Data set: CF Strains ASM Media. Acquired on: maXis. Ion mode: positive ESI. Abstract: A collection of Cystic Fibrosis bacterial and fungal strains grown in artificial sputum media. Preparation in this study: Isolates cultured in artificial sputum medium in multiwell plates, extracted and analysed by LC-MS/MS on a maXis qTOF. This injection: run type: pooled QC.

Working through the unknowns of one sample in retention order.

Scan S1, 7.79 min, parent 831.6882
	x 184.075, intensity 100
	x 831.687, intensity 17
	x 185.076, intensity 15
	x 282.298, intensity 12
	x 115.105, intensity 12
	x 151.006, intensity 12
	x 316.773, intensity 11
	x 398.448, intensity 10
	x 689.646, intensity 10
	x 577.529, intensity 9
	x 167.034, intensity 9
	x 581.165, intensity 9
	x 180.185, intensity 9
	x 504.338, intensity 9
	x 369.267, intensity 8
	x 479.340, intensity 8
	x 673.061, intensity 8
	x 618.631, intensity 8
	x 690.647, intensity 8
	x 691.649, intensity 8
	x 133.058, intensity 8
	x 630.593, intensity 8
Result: Ion formula probably C47H96N2O7P+. A better scan would help confirm this.
Assigned peaks: 167.034: C8H7O4+ | 184.075: C12H10NO+ | 630.593: C38H81NO3P+ | 690.647: C41H89NO4P+ | 831.687: C47H96N2O7P+ precursor

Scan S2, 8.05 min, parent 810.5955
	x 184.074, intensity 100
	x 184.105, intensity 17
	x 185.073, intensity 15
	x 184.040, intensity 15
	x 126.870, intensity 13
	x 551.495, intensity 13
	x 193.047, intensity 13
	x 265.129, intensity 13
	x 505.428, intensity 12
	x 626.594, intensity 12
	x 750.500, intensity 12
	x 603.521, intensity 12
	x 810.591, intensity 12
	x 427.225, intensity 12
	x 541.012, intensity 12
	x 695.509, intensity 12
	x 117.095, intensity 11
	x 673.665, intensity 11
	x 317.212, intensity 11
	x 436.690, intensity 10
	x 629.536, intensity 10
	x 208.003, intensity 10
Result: A weak lead: PC 38:4, C46H84NO8P, [M+H]+. A better scan would help confirm this.
Assigned peaks: 184.040: C11H6NO2+ | 184.074: C5H15NO4P+ | 317.212: C20H29O3+ | 505.428: C32H57O4+ | 810.591: C46H85NO8P+ precursor

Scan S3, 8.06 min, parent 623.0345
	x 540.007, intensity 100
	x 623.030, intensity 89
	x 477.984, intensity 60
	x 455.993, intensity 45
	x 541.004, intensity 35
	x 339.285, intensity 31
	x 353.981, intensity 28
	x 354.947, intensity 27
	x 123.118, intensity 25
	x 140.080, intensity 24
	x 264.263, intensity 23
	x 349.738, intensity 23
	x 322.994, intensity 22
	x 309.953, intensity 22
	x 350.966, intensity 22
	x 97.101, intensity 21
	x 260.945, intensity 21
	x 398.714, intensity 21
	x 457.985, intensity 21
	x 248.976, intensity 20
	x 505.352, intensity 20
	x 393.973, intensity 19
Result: Low-mass fragments fit 123.118 C9H15+, 97.101 C7H13+. No formula scored well. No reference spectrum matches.

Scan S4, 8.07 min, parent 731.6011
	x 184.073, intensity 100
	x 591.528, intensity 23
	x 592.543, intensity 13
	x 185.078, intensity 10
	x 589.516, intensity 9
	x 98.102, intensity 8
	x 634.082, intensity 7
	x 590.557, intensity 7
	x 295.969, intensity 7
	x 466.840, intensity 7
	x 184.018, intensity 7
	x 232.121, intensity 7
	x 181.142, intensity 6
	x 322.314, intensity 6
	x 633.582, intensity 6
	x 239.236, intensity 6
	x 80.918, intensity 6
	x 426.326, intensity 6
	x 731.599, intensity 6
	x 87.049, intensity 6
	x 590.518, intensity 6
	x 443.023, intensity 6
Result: Ion formula probably C41H84N2O6P+.
Assigned peaks: 184.073: C5H15NO4P+ | 239.236: C16H31O+ | 592.543: C34H75NO4P+ | 731.599: C41H84N2O6P+ precursor

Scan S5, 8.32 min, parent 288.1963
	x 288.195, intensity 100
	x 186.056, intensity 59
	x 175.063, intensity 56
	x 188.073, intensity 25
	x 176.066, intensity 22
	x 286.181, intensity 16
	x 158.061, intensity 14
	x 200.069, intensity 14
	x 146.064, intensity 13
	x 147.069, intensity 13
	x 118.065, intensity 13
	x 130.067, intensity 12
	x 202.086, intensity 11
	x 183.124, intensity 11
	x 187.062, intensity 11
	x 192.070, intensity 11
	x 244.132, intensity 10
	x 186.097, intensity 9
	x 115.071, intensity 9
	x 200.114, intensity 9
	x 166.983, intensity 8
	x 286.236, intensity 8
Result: Ion formula C18H26NO2+; adduct and structure open.

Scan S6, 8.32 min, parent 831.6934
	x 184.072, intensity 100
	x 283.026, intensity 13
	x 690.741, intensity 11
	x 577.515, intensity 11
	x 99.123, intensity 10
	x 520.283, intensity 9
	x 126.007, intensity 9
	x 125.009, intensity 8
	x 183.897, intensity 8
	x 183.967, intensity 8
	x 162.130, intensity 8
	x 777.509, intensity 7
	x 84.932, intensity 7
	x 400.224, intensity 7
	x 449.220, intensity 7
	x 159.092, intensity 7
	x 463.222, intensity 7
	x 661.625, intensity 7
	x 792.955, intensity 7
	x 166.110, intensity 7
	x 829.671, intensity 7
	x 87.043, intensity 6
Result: A weak lead: SM 42:0;O4, C47H97N2O8P, [M+H-H2O]+.
Assigned peaks: 87.043: C4H7O2+ | 184.072: C5H15NO4P+ | 400.224: C20H35NO5P+

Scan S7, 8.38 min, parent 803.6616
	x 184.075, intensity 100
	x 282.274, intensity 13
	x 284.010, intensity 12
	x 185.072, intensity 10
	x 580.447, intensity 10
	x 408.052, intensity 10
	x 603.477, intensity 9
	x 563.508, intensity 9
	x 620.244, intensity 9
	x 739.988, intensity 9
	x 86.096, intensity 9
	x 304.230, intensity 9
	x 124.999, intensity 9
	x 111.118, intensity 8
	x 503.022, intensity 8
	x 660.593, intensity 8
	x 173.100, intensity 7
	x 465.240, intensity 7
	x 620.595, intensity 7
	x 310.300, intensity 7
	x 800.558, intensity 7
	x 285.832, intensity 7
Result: Ion formula probably C45H92N2O7P+.
Assigned peaks: 86.096: C5H12N+ | 184.075: C12H10NO+ | 603.477: C34H68O6P+ | 620.595: C40H78NO3+ | 660.593: C42H78NO4+

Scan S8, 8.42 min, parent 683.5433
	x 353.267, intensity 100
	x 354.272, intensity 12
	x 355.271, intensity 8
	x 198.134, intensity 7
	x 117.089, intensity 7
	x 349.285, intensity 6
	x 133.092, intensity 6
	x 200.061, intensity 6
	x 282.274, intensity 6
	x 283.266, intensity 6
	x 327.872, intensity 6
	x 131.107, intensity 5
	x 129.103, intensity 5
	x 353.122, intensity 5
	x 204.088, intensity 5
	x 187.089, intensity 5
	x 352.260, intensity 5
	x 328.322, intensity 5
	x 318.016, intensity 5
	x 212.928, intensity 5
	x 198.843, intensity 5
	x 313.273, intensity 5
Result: Ion formula C38H76NaO8+; adduct and structure open. A better scan would help confirm this.
Assigned peaks: 131.107: C7H15O2+ | 313.273: C19H37O3+

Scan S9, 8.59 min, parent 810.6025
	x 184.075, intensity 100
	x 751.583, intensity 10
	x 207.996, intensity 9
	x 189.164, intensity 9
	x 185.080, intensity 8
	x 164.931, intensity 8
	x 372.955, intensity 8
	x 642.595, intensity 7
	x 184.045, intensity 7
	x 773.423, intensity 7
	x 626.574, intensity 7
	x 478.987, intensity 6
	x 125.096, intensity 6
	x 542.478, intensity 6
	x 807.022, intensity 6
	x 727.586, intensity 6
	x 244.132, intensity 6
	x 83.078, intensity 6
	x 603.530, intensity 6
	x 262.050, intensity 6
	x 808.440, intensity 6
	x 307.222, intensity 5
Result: Probably PC 38:4, C46H84NO8P, as [M+H]+.
Assigned peaks: 125.096: C8H13O+ | 189.164: C14H21+ | 542.478: C32H64NO5+ | 642.595: C39H81NO3P+

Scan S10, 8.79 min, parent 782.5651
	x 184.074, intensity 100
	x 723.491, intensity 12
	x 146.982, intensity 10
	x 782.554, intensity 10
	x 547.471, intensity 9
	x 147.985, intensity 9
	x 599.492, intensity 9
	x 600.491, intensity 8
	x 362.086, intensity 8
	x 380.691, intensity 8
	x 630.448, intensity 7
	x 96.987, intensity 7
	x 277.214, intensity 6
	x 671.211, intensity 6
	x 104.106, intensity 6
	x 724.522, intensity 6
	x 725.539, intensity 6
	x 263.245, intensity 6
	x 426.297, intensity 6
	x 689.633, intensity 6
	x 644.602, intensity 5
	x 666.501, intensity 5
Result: Ion formula probably C44H81NO8P+. Class: Glycerophospholipids.
Assigned peaks: 104.106: C5H14NO+ | 184.074: C5H15NO4P+ | 426.297: C20H45NO6P+ | 547.471: C35H63O4+ | 630.448: C34H65NO7P+ | 723.491: C41H72O8P+ (C3H9N lost) | 724.522: C41H75NO7P+ (C3H6O lost)

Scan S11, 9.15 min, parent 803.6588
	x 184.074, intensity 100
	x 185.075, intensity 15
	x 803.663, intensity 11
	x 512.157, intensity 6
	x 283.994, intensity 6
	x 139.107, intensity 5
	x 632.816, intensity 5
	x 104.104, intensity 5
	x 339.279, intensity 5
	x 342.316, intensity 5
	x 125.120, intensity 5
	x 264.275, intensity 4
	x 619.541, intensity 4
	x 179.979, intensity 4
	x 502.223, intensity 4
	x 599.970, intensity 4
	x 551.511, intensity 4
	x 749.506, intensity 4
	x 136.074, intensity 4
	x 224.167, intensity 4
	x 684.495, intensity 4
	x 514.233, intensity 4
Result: Ion formula probably C45H92N2O7P+. A better scan would help confirm this.
Assigned peaks: 184.074: C5H15NO4P+ | 342.316: C24H40N+ | 619.541: C36H76O5P+ | 803.663: C45H92N2O7P+ precursor

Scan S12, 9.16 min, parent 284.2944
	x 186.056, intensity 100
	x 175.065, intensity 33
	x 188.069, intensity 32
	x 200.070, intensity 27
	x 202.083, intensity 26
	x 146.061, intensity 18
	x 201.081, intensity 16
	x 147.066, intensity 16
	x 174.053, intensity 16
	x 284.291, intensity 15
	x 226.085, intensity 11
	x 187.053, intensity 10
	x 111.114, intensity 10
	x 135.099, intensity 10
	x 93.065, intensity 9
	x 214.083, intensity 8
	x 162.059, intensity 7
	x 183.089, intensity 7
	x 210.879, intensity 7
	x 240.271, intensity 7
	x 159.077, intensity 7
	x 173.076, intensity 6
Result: Ion formula probably C18H38NO+. A better scan would help confirm this. Much of the strong signal is not assigned to this ion.

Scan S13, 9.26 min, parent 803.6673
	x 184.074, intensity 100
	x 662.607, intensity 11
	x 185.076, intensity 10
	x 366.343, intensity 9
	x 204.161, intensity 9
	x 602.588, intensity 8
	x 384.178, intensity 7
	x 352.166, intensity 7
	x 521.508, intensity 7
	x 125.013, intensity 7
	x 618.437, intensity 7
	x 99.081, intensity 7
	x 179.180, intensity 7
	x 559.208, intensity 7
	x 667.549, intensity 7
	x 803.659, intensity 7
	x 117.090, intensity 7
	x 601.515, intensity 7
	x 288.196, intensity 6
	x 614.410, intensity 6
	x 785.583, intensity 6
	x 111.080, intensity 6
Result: Ion formula probably C45H92N2O7P+.
Assigned peaks: 99.081: C6H11O+ | 111.080: C7H11O+ | 117.090: C6H13O2+ | 179.180: C13H23+ | 288.196: C18H26NO2+ | 352.166: C18H27NO4P+ | 602.588: C40H76NO2+ | 662.607: C42H80NO4+ | 803.659: C45H92N2O7P+ precursor

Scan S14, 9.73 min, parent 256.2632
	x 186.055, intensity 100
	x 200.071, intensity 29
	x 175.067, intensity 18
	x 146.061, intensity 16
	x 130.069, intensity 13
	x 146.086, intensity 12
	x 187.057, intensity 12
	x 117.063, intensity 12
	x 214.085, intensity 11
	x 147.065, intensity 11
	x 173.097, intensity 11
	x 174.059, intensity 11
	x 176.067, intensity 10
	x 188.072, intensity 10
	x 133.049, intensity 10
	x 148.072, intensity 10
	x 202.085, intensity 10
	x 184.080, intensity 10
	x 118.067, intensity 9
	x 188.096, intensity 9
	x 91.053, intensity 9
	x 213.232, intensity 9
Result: Ion formula probably C16H34NO+. Much of the strong signal is not assigned to this ion.

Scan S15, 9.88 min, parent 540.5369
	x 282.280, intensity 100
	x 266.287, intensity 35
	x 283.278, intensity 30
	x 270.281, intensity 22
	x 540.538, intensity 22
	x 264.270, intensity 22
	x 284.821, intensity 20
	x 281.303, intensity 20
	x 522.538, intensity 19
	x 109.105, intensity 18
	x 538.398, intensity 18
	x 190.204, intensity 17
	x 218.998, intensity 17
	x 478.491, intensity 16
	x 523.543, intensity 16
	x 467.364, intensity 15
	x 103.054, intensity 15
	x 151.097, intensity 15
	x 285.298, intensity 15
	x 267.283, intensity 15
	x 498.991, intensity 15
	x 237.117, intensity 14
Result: Ion formula probably C34H70NO3+. A better scan would help confirm this. Much of the strong signal is not assigned to this ion.

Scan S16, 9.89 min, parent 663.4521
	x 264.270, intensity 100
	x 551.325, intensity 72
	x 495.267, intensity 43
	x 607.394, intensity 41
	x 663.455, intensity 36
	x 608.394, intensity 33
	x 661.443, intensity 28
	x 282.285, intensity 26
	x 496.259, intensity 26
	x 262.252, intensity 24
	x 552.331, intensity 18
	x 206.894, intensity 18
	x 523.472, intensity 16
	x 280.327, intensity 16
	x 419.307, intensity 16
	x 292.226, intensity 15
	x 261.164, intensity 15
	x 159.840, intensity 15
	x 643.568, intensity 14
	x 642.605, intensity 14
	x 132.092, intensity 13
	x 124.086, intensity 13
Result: Ion formula probably C42H64O4P+. Much of the strong signal is not assigned to this ion.

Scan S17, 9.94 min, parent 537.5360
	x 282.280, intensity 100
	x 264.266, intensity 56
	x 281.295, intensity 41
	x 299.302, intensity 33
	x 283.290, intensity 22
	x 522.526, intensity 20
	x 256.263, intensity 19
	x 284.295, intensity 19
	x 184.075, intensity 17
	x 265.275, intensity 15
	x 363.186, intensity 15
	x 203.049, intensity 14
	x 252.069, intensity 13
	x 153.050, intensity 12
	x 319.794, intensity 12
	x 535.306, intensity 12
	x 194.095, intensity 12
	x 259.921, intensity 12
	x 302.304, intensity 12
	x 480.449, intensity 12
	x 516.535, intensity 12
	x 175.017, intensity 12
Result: Ion formula probably C34H69N2O2+.

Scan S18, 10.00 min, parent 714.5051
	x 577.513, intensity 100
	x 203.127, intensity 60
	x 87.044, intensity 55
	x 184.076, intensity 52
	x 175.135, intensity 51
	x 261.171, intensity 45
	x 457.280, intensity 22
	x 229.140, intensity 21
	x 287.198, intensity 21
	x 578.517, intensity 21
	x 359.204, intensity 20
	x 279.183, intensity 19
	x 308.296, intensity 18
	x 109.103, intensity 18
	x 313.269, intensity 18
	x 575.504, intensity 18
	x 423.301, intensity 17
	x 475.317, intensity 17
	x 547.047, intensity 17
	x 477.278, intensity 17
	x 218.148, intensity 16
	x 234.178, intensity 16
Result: Ion formula probably C39H73NO8P+.
Assigned peaks: 87.044: C4H7O2+ | 184.076: C12H10NO+ | 203.127: C10H19O4+ | 261.171: C13H25O5+ | 308.296: C20H38NO+ | 423.301: C25H44O3P+ | 475.317: C25H48O6P+ | 575.504: C37H67O4+

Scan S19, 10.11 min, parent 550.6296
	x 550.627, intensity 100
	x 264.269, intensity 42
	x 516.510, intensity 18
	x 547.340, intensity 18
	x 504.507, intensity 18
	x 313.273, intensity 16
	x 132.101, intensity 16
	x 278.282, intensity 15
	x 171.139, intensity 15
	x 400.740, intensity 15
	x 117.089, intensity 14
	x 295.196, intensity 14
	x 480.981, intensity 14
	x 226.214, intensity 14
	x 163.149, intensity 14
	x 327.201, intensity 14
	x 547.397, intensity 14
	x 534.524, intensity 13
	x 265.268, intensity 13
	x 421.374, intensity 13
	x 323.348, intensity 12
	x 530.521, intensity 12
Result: Ion formula probably C38H80N+. Much of the strong signal is not assigned to this ion.

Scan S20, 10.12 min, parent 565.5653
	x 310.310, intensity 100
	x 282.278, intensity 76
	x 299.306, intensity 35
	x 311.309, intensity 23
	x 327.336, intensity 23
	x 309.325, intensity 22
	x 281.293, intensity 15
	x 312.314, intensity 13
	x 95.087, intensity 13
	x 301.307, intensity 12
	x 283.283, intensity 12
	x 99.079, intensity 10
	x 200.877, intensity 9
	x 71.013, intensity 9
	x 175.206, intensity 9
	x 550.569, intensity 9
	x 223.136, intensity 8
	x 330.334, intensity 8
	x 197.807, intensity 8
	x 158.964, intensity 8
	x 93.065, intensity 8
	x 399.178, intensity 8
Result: Ion formula probably C36H73N2O2+.
Assigned peaks: 71.013: C3H3O2+ | 93.065: C2H9N2O2+ | 99.079: C6H11O+ | 281.293: C18H37N2+ | 282.278: C18H36NO+ | 299.306: C18H39N2O+ | 309.325: C20H41N2+ | 310.310: C20H40NO+ | 327.336: C20H43N2O+ | 330.334: C20H44NO2+
Candidates for C36H72N2O2 [M+H]+, with the chance of each: N-[2-(hexadecanoylamino)ethyl]octadecanamide, CCCCCCCCCCCCCCCCCC(=O)NCCNC(=O)CCCCCCCCCCCCCCC, p=0.38 | N-[4-(hexadecanoylamino)butyl]hexadecanamide, CCCCCCCCCCCCCCCC(=O)NCCCCNC(=O)CCCCCCCCCCCCCCC, p=0.06 | none of these, p=0.56

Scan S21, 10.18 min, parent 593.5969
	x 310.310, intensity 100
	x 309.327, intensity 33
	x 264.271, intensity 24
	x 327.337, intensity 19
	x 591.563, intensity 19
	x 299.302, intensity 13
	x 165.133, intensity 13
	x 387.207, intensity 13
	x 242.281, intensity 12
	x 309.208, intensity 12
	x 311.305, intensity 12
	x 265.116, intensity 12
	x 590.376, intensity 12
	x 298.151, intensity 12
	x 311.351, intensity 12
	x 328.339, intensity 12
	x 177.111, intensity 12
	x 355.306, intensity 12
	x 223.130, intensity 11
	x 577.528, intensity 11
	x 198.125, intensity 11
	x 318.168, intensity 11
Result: Ion C38H77N2O2+, likely [M+H]+ of C38H76N2O2; structure open.

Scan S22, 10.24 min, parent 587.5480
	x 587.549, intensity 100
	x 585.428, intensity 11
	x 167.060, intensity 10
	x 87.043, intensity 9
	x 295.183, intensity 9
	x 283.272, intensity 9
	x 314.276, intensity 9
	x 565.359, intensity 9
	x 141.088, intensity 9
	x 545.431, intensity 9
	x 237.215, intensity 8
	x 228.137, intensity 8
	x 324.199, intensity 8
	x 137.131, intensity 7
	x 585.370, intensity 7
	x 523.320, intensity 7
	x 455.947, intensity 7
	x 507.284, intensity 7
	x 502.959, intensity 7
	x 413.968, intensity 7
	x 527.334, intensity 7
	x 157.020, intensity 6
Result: Ion formula probably C36H72N2NaO2+. This ion alone may not settle the call.
